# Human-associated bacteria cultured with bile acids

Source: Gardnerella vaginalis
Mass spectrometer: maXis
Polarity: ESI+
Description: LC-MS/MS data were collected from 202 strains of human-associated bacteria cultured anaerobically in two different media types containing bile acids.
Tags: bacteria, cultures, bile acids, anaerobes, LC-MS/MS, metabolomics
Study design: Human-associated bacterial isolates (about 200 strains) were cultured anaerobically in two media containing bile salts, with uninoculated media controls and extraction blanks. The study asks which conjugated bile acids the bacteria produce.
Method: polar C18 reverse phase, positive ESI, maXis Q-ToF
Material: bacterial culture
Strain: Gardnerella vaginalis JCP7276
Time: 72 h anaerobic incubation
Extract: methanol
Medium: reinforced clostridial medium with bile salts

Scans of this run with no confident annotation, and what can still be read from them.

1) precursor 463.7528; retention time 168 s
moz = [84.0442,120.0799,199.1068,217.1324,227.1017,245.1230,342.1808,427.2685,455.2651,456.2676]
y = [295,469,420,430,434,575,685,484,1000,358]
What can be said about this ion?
By mass alone: 120.0799 C8H10N+, 84.0442 C4H6NO+.

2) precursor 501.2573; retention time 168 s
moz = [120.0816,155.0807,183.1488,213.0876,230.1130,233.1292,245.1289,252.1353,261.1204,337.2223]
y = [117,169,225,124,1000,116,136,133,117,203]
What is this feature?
By mass alone: 120.0816 C8H10N+.

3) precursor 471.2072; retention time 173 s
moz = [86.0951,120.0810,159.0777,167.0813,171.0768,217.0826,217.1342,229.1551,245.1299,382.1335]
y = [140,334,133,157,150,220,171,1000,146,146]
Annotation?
By mass alone: 120.0810 C8H10N+.

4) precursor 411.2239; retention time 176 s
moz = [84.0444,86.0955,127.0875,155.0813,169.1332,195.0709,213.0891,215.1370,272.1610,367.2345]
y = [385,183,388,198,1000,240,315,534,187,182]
ann = ["C4H6NO+","C5H12N+","C6H11N2O+","C7H11N2O2+","C9H17N2O+","","C12H11N3O+•","","C12H22N3O4+ (C7H9NO2 lost)","C18H31N4O4+ (CO2 lost)"]
Best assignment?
Best ion formula, uncertain: C19H31N4O6+. This scan alone may not settle the call. (p = 0.78)

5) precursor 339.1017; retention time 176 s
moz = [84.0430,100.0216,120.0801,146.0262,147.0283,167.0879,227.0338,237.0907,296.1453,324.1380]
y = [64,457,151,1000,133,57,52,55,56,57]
ann = ["","C4H6NS+","C8H10N+","C5H8NO2S+ (C10H11NO3 lost)","","C10H15S+ (C5H4N2O5 lost)","C13H7O4+ (C2H12N2OS lost)","","",""]
Identity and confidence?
Best ion formula, uncertain: C15H19N2O5S+. This scan alone may not settle the call. (p = 0.79)

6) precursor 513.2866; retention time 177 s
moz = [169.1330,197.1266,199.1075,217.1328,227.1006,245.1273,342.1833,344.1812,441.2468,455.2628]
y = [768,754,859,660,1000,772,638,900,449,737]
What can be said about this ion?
Not annotated.

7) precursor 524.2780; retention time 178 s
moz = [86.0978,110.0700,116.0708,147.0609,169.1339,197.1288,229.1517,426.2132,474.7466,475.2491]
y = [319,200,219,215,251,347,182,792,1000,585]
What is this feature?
By mass alone: 169.1339 C9H17N2O+, 116.0708 C5H10NO2+.

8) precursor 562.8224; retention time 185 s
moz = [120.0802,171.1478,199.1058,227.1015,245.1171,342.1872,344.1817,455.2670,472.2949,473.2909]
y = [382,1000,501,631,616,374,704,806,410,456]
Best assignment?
By mass alone: 120.0802 C8H10N+.

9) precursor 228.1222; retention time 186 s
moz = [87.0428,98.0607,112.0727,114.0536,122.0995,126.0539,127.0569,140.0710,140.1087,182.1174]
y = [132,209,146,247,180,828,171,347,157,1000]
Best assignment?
Ion formula C11H18NO4+; adduct and structure open. This scan alone may not settle the call.

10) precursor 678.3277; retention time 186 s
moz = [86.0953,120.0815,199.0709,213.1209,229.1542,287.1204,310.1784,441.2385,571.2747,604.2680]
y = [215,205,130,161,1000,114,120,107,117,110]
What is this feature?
By mass alone: 120.0815 C8H10N+.

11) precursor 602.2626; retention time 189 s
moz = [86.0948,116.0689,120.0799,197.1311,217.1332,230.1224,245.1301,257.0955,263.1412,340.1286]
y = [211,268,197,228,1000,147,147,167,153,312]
ann = ["","","C8H10N+","","C13H17N2O+","","","","",""]
What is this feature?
C29H40N5O7S+; most likely C29H39N5O7S as [M+H]+. No structure assigned. This scan alone may not settle the call. (p = 0.83).
Possible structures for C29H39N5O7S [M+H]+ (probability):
- CSCCC(NC(=O)C1CCC(=O)N1)C(=O)N1CCCC1C(=O)NC(Cc1ccccc1)C(=O)N1CCCC1C(=O)O (in silico), p=18%
- other, p=82%

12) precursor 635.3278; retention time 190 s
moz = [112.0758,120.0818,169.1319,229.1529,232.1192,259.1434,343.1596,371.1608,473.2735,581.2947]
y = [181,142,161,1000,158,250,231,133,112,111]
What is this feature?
Mass differences fit 3 H2O to 581.2947, C6H10O5 to 473.2735.

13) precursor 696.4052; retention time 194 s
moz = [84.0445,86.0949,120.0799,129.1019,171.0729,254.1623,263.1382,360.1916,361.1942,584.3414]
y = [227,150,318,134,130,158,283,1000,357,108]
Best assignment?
By mass alone: 120.0799 C8H10N+, 84.0445 C4H6NO+.

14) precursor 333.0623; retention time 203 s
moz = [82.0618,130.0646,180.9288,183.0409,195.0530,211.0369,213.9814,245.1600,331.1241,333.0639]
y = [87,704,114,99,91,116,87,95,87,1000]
ann = ["C3H9NNa+","C9H8N+","","","C10H8N2NaO+ (C2H6N2O3S lost)","","","","","precursor"]
Identity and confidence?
[M+Na]+ of C12H14N4O4S; probably Sulfadimethoxine, COc1cc(NS(=O)(=O)c2ccc(N)cc2)nc(OC)n1 or a near isomer. Another ion of the same compound would help confirm this. (p = 0.84)

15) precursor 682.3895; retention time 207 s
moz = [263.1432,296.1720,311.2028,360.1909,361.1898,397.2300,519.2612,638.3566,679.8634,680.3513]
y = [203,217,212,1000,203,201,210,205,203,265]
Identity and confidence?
Not annotated.
